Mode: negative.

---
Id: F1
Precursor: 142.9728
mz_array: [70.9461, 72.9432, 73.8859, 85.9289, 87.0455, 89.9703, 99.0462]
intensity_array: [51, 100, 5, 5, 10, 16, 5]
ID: Reads as inorganic or metal-containing ion. Estimated probability 0.80. Retention 425 s. CE 40.

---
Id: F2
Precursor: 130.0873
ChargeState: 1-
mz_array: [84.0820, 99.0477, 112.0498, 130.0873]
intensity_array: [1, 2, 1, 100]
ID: Composition C6H12NO2-; not identified further. Retention 276 s. CE 40.

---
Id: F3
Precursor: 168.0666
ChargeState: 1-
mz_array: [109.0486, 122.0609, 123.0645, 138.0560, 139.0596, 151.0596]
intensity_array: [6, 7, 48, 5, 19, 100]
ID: Ion formula probably C8H10NO3-. Much of the strong signal is not assigned to this ion. Retention 341 s. CE 40.

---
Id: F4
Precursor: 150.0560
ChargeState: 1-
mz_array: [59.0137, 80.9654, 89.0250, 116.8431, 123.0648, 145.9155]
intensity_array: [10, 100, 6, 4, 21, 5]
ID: Composition C8H8NO2-; not identified further. A better scan would help confirm this. Much of the strong signal is not assigned to this ion. Retention 344 s. CE 40.

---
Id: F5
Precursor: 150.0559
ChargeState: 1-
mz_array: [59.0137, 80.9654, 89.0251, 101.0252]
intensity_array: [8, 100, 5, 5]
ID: Composition C8H8NO2-; not identified further. A better scan would help confirm this. Much of the strong signal is not assigned to this ion. Retention 288 s. CE 40.

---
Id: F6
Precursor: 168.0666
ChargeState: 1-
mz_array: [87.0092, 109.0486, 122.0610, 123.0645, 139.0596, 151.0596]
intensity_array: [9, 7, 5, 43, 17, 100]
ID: Ion formula probably C8H10NO3-. Much of the strong signal is not assigned to this ion. Retention 315 s. CE 40.

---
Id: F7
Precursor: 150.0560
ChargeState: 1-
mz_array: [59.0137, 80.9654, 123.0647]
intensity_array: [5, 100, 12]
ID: Composition C8H8NO2-; not identified further. A better scan would help confirm this. Much of the strong signal is not assigned to this ion. Retention 312 s. CE 40.

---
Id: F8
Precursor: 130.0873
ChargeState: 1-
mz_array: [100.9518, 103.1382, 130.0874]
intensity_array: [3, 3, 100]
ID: Composition C6H12NO2-; not identified further. A better scan would help confirm this. Retention 406 s. CE 40.

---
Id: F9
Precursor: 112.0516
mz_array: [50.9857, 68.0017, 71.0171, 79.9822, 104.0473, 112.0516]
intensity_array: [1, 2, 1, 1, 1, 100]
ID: Likely formula C4H7N3O ([M-H]-, ion C4H6N3O-). Retention 302 s. CE 40.

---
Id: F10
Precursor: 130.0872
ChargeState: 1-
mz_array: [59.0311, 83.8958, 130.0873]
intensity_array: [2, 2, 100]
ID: Composition C6H12NO2-; not identified further. A better scan would help confirm this. Retention 360 s. CE 40.

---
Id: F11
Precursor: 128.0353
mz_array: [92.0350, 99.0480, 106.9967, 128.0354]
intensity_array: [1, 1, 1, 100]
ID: Composition C5H6NO3-; not identified further. Retention 393 s. CE 40.

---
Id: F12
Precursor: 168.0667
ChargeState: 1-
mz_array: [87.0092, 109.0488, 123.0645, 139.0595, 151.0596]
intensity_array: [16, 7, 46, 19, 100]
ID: Ion formula probably C8H10NO3-. Much of the strong signal is not assigned to this ion. Retention 303 s. CE 40.

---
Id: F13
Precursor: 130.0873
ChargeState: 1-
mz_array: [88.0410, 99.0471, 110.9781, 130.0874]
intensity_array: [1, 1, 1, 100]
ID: Composition C6H12NO2-; not identified further. Retention 394 s. CE 40.

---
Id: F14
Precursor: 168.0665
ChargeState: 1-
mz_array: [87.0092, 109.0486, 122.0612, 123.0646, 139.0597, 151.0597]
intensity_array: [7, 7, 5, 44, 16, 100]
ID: Ion formula probably C8H10NO3-. Much of the strong signal is not assigned to this ion. Retention 327 s. CE 40.

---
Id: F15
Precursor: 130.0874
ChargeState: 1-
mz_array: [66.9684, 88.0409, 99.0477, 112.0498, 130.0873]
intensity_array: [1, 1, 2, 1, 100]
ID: Ion formula probably C6H12NO2-. Retention 335 s. CE 40.

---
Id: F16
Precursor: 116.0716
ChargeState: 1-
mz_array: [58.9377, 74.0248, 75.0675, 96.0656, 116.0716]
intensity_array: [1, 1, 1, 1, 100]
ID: Composition C5H10NO2-; not identified further. Retention 410 s. CE 40.

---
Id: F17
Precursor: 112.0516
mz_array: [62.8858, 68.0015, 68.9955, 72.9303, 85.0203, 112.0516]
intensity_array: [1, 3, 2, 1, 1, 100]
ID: Likely formula C4H7N3O ([M-H]-, ion C4H6N3O-). Retention 266 s. CE 40.

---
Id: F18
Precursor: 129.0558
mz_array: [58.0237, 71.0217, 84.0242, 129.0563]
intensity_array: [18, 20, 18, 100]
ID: Ion formula probably C6H9O3-. A better scan would help confirm this. The spectrum may be mixed. Retention 401 s. CE 40.

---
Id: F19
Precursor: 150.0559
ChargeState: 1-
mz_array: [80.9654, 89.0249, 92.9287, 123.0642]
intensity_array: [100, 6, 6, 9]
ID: Composition C8H8NO2-; not identified further. A better scan would help confirm this. Much of the strong signal is not assigned to this ion. Retention 300 s. CE 40.

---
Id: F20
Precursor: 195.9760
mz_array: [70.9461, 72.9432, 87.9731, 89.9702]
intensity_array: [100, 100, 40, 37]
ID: Reads as inorganic or metal-containing ion. Estimated probability 0.80. Retention 413 s. CE 40.

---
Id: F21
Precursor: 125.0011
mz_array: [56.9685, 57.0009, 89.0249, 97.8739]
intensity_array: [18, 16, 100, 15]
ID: Likely formula C3H7ClO3 ([M-H]-, ion C3H6ClO3-). Estimated probability 0.81. Retention 406 s. CE 40.
Peaks:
- 89.0249: C3H5O3- loss of HCl
Structure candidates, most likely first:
- 3-chloropropane-1,1,2-triol, OC(O)C(O)CCl as [M-H]- (0.24)
- Dihydroxyacetone, O=C(CO)CO as [M+Cl]- (0.12)
- 3-chloro-2-hydroperoxypropan-1-ol, OCC(CCl)OO as [M-H]- (0.08)
- 1-chloropropane-1,1,2-triol, CC(O)C(O)(O)Cl as [M-H]- (0.03)
- other (0.53)

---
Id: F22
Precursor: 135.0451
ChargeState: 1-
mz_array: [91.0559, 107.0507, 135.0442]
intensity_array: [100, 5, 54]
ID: Likely formula C8H8O2 ([M-H]-, ion C8H7O2-). Estimated probability 0.82. Retention 271 s. CE 40.
Peaks:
- 135.0442: C8H7O2- precursor
- 107.0507: C7H7O- loss of CO
- 91.0559: C7H7- loss of CO2
Structure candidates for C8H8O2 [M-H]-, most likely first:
- o-Toluic acid, Cc1ccccc1C(=O)O (0.07)
- 4-Methylbenzoic acid, Cc1ccc(C(=O)O)cc1 (0.06)
- other (0.87)

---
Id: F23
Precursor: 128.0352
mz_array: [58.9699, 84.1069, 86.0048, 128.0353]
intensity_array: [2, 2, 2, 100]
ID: Composition C5H6NO3-; not identified further. Retention 416 s. CE 40.

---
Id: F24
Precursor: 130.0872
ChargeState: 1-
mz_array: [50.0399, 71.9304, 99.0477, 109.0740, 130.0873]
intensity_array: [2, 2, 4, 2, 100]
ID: Composition C6H12NO2-; not identified further. Retention 312 s. CE 40.

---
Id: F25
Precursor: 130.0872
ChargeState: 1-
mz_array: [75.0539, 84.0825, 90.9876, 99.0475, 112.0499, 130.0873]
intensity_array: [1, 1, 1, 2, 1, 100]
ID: Composition C6H12NO2-; not identified further. Retention 300 s. CE 40.

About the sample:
Sample origin: Mus musculus
Instrument: Thermo Q Exactive Orbitrap
This injection: extract: 80% methanol; genotype: wild type; treatment: none (no isotopic labeling); material: embryonic stem cell derived eye organoids; strain: Rx-GFP knock-in EB5 embryonic stem cell line; chromatography: HILIC; XBridge BEH Amide (100 x 3.0mm, 3.5um)
Data set: Natural abundance of isotopic metabolite detection in mouse eye orgnaoids.
